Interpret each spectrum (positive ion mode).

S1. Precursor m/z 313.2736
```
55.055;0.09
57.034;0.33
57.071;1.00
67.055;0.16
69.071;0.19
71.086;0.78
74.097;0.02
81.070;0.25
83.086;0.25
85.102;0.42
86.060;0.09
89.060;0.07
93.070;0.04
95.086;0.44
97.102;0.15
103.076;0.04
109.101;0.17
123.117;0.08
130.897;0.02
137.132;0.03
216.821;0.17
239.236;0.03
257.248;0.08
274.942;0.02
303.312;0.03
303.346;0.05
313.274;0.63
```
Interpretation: Likely the lipid MG 16:0 (C19H38O4, [M+H-H2O]+). Confidence 0.84. tR 618 s.
Peak formulas, by exact mass: 55.055 = C4H7+; 57.034 = C3H5O+; 57.071 = C4H9+; 67.055 = C5H7+; 69.071 = C5H9+; 71.086 = C5H11+; 81.070 = C6H9+; 83.086 = C6H11+; 85.102 = C6H13+; 95.086 = C7H11+; 97.102 = C7H13+; 103.076 = C5H11O2+; 109.101 = C8H13+; 123.117 = C9H15+; 257.248 = C16H33O2+ loss of C3H4O; 313.274 = precursor

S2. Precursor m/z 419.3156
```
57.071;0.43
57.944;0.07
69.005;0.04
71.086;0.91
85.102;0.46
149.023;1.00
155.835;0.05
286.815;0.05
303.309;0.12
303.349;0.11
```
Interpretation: Ion C26H43O4+, likely [M+H]+ of C26H42O4; structure open. Likely class: Benzene and substituted derivatives. Confidence 0.97. tR 619 s.
Chance of each structure for C26H42O4 [M+H]+: 0.30 Diisononyl phthalate, CC(C)CCCCCCOC(=O)c1ccccc1C(=O)OCCCCCCC(C)C; 0.05 Bis(3,5,5-trimethylhexyl) phthalate, CC(CCOC(=O)c1ccccc1C(=O)OCCC(C)CC(C)(C)C)CC(C)(C)C; 0.03 bis(2,4-dimethylheptyl) benzene-1,2-dicarboxylate, CCCC(C)CC(C)COC(=O)c1ccccc1C(=O)OCC(C)CC(C)CCC; 0.62 something else
Peak formulas, by exact mass: 57.071 = C4H9+; 71.086 = C5H11+; 85.102 = C6H13+; 149.023 = C8H5O3+

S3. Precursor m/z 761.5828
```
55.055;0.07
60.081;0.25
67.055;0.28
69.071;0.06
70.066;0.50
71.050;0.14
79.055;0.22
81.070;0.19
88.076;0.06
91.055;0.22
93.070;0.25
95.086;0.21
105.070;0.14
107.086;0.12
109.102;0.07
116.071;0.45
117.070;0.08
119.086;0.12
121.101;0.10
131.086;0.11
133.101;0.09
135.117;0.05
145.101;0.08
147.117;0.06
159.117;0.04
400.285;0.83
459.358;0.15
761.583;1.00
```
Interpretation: Small ions: 159.117 C12H15+, 147.117 C11H15+, 145.101 C11H13+, 135.117 C10H15+, 133.101 C10H13+, 131.086 C10H11+, 121.101 C9H13+, 119.086 C9H11+, 117.070 C9H9+, 116.071 C5H10NO2+, 109.102 C8H13+, 107.086 C8H11+, 105.070 C8H9+, 95.086 C7H11+, 93.070 C7H9+, 91.055 C7H7+, 88.076 C4H10NO+, 81.070 C6H9+, 79.055 C6H7+. Commonly read as 91.055 (benzyl or tropylium), though other structures fit. tR 619 s.

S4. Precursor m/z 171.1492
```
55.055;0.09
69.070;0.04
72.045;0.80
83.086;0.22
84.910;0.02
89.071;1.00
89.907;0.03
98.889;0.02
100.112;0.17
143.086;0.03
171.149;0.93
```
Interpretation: Ion C9H19N2O+, likely [M+H]+ of C9H18N2O; structure open. Confidence 0.89. tR 620 s.
Chance of each structure for C9H18N2O [M+H]+: 0.14 3-Cyclohexyl-1,1-dimethylurea, CN(C)C(=O)NC1CCCCC1; 0.86 something else
Peak formulas, by exact mass: 55.055 = C4H7+; 72.045 = C3H6NO+ loss of C6H13N; 83.086 = C6H11+ loss of C3H8N2O; 89.071 = C3H9N2O+ loss of C6H10; 100.112 = C6H14N+ loss of C3H5NO; 171.149 = precursor

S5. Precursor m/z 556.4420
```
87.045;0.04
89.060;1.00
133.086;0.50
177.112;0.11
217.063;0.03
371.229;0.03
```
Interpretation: Tentatively Octaethylene glycol monododecyl ether, CCCCCCCCCCCCOCCOCCOCCOCCOCCOCCOCCOCCO or a related isomer (C28H58O9, [M+NH4]+). Likely class: Organooxygen compounds. Confidence 0.56. tR 621 s.
Chance of each structure for C28H58O9 [M+NH4]+: 0.56 Octaethylene glycol monododecyl ether, CCCCCCCCCCCCOCCOCCOCCOCCOCCOCCOCCOCCO; 0.44 something else
Peak formulas, by exact mass: 87.045 = C4H7O2+; 89.060 = C4H9O2+; 133.086 = C6H13O3+; 177.112 = C8H17O4+

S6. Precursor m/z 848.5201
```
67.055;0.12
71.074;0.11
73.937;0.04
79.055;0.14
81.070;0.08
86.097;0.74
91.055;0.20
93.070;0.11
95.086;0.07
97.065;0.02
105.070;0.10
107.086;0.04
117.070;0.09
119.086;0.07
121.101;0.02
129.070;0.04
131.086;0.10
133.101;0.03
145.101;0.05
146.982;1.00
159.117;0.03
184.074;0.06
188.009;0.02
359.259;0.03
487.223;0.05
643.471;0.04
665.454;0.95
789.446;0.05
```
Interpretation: Ion C48H76NNaO8P+, likely [M+Na]+ of C48H76NO8P; structure open. Confidence 0.96. tR 623 s.
Peak formulas, by exact mass: 67.055 = C5H7+; 79.055 = C6H7+; 81.070 = C6H9+; 86.097 = C5H12N+; 91.055 = C7H7+; 93.070 = C7H9+; 95.086 = C7H11+; 105.070 = C8H9+; 107.086 = C8H11+; 117.070 = C9H9+; 119.086 = C9H11+; 131.086 = C10H11+; 145.101 = C11H13+; 146.982 = C2H5NaO4P+; 487.223 = C25H37NaO6P+; 789.446 = C45H67NaO8P+ loss of C3H9N

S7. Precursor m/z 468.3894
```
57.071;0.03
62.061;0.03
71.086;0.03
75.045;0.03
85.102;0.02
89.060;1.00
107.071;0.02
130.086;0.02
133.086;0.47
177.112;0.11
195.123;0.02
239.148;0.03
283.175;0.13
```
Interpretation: Ion C24H54NO7+, likely [M+NH4]+ of C24H50O7; structure open. Confidence 0.89. tR 624 s.
Chance of each structure for C24H50O7 [M+NH4]+: 0.15 Hexaethylene glycol monododecyl ether, CCCCCCCCCCCCOCCOCCOCCOCCOCCOCCO; 0.05 CCCCCCCCCCC(C)OCCOCCOCCOCCOCCOCCO (in silico); 0.04 CCCCCCCC(CCCC)OCCOCCOCCOCCOCCOCCO; 0.76 something else
Peak formulas, by exact mass: 283.175 = C12H27O7+

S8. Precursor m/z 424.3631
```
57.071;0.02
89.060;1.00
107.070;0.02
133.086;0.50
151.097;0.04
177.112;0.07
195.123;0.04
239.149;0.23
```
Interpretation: [M+NH4]+ of C22H46O6; probably Laureth-5, CCCCCCCCCCCCOCCOCCOCCOCCOCCO or a near isomer. Likely class: Organooxygen compounds. Confidence 0.78. tR 625 s.
Chance of each structure for C22H46O6 [M+NH4]+: 0.49 Laureth-5, CCCCCCCCCCCCOCCOCCOCCOCCOCCO; 0.17 CCCCCCCCCCC(C)OCCOCCOCCOCCOCCO; 0.09 CCCCCCCCCC(CC)OCCOCCOCCOCCOCCO; 0.04 CCCCCCCC(CCCC)OCCOCCOCCOCCOCCO; 0.21 something else
Peak formulas, by exact mass: 151.097 = C6H15O4+; 239.149 = C10H23O6+

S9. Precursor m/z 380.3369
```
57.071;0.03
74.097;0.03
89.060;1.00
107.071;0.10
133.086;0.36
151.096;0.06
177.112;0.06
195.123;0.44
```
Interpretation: Tentatively 3,6,9,12-Tetraoxatetracosan-1-ol, CCCCCCCCCCCCOCCOCCOCCOCCO or a related isomer (C20H42O5, [M+NH4]+). Likely class: Organooxygen compounds. Confidence 0.69. tR 626 s.
Chance of each structure for C20H42O5 [M+NH4]+: 0.69 3,6,9,12-Tetraoxatetracosan-1-ol, CCCCCCCCCCCCOCCOCCOCCOCCO; 0.09 2-[2-[2-(2-dodecan-2-yloxyethoxy)ethoxy]ethoxy]ethanol, CCCCCCCCCCC(C)OCCOCCOCCOCCO; 0.06 2-[2-[2-(2-dodecan-3-yloxyethoxy)ethoxy]ethoxy]ethanol, CCCCCCCCCC(CC)OCCOCCOCCOCCO; 0.16 something else
Peak formulas, by exact mass: 107.071 = C4H11O3+; 151.096 = C6H15O4+; 195.123 = C8H19O5+

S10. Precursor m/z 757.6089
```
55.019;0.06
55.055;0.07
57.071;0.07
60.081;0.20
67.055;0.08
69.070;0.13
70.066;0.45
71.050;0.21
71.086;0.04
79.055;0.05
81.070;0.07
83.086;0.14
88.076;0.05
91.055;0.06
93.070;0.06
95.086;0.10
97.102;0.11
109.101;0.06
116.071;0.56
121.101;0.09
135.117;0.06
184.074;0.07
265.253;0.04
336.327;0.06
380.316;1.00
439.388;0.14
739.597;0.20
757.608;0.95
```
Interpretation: Tentative formulas, best first: C46H81N2O6+, score 0.65. Top candidate: [M+H]+ of C46H80N2O6. Assuming C46H81N2O6+: assigned ions: 380.316 C23H42NO3+, 336.327 C22H42NO+, 265.253 C18H33O+, 135.117 C10H15+, 121.101 C9H13+, 116.071 C5H10NO2+, 109.101 C8H13+, 97.102 C7H13+, 95.086 C7H11+, 93.070 C7H9+, 91.055 C7H7+, 88.076 C4H10NO+, 83.086 C6H11+, 81.070 C6H9+, 79.055 C6H7+, 71.086 C5H11+, 71.050 C4H7O+, 70.066 C4H8N+, 69.070 C5H9+, 67.055 C5H7+, 60.081 C3H10N+, 57.071 C4H9+, 55.055 C4H7+, 55.019 C3H3O+. tR 628 s.

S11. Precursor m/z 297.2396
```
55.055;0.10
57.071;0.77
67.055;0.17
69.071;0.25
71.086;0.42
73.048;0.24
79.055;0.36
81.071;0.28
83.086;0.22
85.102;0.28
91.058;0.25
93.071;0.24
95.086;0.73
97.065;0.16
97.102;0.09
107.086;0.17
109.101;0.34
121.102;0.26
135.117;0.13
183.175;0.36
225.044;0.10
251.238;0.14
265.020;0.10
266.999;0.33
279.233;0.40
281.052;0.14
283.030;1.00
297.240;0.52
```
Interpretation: Ion C16H34NaO3+, likely [M+Na]+ of C16H34O3; structure open. This ion alone may not settle the call. Confidence 0.89. tR 634 s.
Peak formulas, by exact mass: 55.055 = C4H7+; 57.071 = C4H9+; 67.055 = C5H7+; 69.071 = C5H9+; 71.086 = C5H11+; 79.055 = C6H7+; 81.071 = C6H9+; 83.086 = C6H11+; 85.102 = C6H13+; 93.071 = C7H9+; 95.086 = C7H11+; 97.065 = C6H9O+; 97.102 = C7H13+; 107.086 = C8H11+; 109.101 = C8H13+; 121.102 = C9H13+; 135.117 = C10H15+; 183.175 = C12H23O+; 297.240 = precursor

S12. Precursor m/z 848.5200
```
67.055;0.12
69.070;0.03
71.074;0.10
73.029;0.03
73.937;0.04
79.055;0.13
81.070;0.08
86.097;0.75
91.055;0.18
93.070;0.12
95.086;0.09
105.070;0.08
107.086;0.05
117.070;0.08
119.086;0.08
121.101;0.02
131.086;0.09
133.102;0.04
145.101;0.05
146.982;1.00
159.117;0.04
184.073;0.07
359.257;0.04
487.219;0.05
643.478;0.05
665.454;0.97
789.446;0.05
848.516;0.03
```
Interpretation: Ion C48H76NNaO8P+, likely [M+Na]+ of C48H76NO8P; structure open. Likely class: Glycerophospholipids. Confidence 0.96. tR 635 s.
Peak formulas, by exact mass: 67.055 = C5H7+; 79.055 = C6H7+; 81.070 = C6H9+; 86.097 = C5H12N+; 91.055 = C7H7+; 93.070 = C7H9+; 95.086 = C7H11+; 105.070 = C8H9+; 107.086 = C8H11+; 117.070 = C9H9+; 119.086 = C9H11+; 131.086 = C10H11+; 145.101 = C11H13+; 146.982 = C2H5NaO4P+; 848.516 = precursor

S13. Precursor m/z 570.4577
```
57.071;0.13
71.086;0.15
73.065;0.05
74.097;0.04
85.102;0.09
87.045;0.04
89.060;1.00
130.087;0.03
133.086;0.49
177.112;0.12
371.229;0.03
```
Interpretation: Tentatively CCCCCCCCCCCCCOCCOCCOCCOCCOCCOCCOCCOCCO or a related isomer (C29H60O9, [M+NH4]+). Likely class: Organooxygen compounds. Confidence 0.54. tR 641 s.
Chance of each structure for C29H60O9 [M+NH4]+: 0.54 CCCCCCCCCCCCCOCCOCCOCCOCCOCCOCCOCCOCCO; 0.05 CC(C)CCCCCCCCCCOCCOCCOCCOCCOCCOCCOCCOCCO; 0.04 CCCCCCCCCCCC(C)OCCOCCOCCOCCOCCOCCOCCOCCO; 0.37 something else
Peak formulas, by exact mass: 57.071 = C4H9+; 71.086 = C5H11+; 73.065 = C4H9O+; 85.102 = C6H13+; 87.045 = C4H7O2+; 89.060 = C4H9O2+; 133.086 = C6H13O3+; 177.112 = C8H17O4+

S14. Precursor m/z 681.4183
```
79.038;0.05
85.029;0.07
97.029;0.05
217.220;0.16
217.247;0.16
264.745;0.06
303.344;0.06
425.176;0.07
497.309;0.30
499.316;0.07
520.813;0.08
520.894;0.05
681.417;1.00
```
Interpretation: Small ions: 97.029 C5H5O2+, 85.029 C4H5O2+. tR 642 s.

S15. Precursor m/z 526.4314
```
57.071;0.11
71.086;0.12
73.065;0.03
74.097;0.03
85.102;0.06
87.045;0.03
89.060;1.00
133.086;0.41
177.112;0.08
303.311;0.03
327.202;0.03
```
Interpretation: Tentatively CCCCCCCCCCCCCOCCOCCOCCOCCOCCOCCOCCO or a related isomer (C27H56O8, [M+NH4]+). Likely class: Organooxygen compounds. Confidence 0.69. tR 642 s.
Chance of each structure for C27H56O8 [M+NH4]+: 0.69 CCCCCCCCCCCCCOCCOCCOCCOCCOCCOCCOCCO; 0.04 CC(C)CCCCCCCCCCOCCOCCOCCOCCOCCOCCOCCO; 0.27 something else
Peak formulas, by exact mass: 57.071 = C4H9+; 71.086 = C5H11+; 85.102 = C6H13+

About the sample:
Source given for the study: environmental samples
Mass spectrometer: Q Exactive HF
Preparation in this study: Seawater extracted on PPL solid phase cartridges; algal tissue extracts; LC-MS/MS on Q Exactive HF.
Run details: material: algal tissue extract; setting: kelp forest site 1
Data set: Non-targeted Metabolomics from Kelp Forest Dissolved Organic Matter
